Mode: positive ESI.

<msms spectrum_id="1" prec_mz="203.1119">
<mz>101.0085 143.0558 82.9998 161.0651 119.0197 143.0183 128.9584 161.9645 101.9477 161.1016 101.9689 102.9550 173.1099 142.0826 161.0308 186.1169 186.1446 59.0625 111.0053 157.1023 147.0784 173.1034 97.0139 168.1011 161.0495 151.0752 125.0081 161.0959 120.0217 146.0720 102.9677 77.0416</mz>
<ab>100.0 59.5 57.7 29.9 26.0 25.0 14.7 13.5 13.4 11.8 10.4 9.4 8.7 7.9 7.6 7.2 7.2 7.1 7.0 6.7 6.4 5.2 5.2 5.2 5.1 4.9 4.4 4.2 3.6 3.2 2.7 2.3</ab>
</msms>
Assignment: Mass differences fit C2H2O to 161.1016, C3H6 to 161.0651. tR 0.1 min.

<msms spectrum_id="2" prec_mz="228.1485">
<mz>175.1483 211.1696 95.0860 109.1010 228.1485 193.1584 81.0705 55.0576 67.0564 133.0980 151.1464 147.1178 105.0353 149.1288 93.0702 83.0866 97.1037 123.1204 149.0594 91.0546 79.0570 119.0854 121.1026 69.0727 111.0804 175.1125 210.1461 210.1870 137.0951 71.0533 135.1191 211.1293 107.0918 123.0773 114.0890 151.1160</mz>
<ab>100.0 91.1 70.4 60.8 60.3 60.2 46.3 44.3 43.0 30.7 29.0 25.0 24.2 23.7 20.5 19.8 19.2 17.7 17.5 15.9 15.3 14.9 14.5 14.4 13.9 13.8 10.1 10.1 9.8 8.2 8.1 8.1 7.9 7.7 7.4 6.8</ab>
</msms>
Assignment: By mass alone: 147.1178 C11H15+, 121.1026 C9H13+, 95.0860 C7H11+, 93.0702 C7H9+, 91.0546 C7H7+, 83.0866 C6H11+, 81.0705 C6H9+. Possible markers: 91.0546 (benzyl or tropylium). tR 0.5 min.

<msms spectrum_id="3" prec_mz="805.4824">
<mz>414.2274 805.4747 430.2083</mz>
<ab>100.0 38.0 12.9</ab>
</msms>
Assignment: Best ion formula, uncertain: C42H66N6NaO8+. Another ion of the same compound would help confirm this. Confidence 0.84. tR 0.8 min.

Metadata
Organism or sample type: Mus musculus
Sample: health: control; genotype: db/m control; method: positive ion mode; material: Sciatic Nerve
Project: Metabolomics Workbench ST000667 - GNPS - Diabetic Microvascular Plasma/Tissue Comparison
